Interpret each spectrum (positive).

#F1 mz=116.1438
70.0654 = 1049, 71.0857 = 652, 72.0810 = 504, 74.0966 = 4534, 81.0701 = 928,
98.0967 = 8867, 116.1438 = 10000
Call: C7H18N+; most likely C7H17N as [M+H]+. No structure assigned. tR 9.5 min.

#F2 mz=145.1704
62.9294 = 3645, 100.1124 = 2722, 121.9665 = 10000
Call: C8H21N2+; most likely C8H20N2 as [M+H]+. No structure assigned. Some main peaks are unassigned, so the spectrum may be mixed. tR 9.5 min.

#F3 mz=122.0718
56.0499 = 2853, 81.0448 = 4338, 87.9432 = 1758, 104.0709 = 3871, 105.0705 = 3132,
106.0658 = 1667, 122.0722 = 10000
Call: The ion is C6H8N3+. tR 9.5 min.

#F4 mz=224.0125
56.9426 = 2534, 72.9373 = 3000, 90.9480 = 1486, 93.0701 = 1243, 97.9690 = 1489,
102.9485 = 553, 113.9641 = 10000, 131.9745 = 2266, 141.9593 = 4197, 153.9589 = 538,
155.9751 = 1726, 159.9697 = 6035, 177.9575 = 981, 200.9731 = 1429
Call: Reads as inorganic or metal-containing ion. (p = 0.80). tR 9.5 min.

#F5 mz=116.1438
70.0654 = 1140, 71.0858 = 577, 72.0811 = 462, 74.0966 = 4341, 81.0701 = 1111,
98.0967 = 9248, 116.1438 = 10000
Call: C7H18N+; most likely C7H17N as [M+H]+. No structure assigned. tR 9.5 min.

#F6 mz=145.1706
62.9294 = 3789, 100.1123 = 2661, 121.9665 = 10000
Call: C8H21N2+; most likely C8H20N2 as [M+H]+. No structure assigned. Some main peaks are unassigned, so the spectrum may be mixed. tR 9.6 min.

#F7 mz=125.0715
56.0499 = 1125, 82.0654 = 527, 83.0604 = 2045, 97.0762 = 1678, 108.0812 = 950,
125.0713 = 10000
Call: C6H9N2O+; most likely C6H8N2O as [M+H]+. No structure assigned. (p = 0.75). tR 9.6 min.
Peaks: m/z 56.0499 C3H6N+ loss of C3H3NO; m/z 82.0654 C5H8N+ loss of HNCO; m/z 83.0604 C4H7N2+ loss of C2H2O; m/z 97.0762 C5H9N2+ loss of CO; m/z 125.0713 C6H9N2O+ precursor

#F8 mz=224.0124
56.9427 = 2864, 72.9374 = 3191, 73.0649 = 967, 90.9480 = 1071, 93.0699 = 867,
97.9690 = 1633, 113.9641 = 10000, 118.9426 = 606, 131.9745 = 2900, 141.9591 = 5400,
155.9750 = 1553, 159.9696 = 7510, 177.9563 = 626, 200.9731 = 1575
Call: Reads as inorganic or metal-containing ion. (p = 0.80). tR 9.6 min.

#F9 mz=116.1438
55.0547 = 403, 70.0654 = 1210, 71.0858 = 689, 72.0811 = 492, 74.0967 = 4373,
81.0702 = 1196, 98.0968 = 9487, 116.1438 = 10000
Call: C7H18N+; most likely C7H17N as [M+H]+. No structure assigned. tR 9.6 min.

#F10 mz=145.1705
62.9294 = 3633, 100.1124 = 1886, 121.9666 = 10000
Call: C8H21N2+; most likely C8H20N2 as [M+H]+. No structure assigned. Some main peaks are unassigned, so the spectrum may be mixed. tR 9.6 min.

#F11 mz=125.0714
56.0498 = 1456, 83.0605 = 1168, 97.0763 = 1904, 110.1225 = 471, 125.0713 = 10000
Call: C6H9N2O+; most likely C6H8N2O as [M+H]+. No structure assigned. (p = 0.78). tR 9.6 min.
Peaks: m/z 56.0498 C3H6N+ loss of C3H3NO; m/z 83.0605 C4H7N2+ loss of C2H2O; m/z 97.0763 C5H9N2+ loss of CO; m/z 125.0713 C6H9N2O+ precursor

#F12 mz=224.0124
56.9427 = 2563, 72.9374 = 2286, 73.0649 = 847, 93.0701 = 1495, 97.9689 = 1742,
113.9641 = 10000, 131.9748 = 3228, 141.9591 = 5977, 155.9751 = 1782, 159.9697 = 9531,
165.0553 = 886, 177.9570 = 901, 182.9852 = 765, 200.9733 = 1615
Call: Reads as inorganic or metal-containing ion. (p = 0.80). tR 9.6 min.

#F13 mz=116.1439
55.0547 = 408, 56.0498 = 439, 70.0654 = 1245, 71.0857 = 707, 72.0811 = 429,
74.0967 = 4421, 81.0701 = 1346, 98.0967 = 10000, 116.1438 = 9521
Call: C7H18N+; most likely C7H17N as [M+H]+. No structure assigned. tR 9.7 min.

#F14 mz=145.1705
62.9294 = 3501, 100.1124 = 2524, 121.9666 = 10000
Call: C8H21N2+; most likely C8H20N2 as [M+H]+. No structure assigned. Some main peaks are unassigned, so the spectrum may be mixed. tR 9.7 min.

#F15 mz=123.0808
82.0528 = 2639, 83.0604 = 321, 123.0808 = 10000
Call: Tentative composition C8H11O+. A better scan would help confirm this. tR 9.7 min.

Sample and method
Organism: Mus musculus
MS platform: Q Exactive
Project: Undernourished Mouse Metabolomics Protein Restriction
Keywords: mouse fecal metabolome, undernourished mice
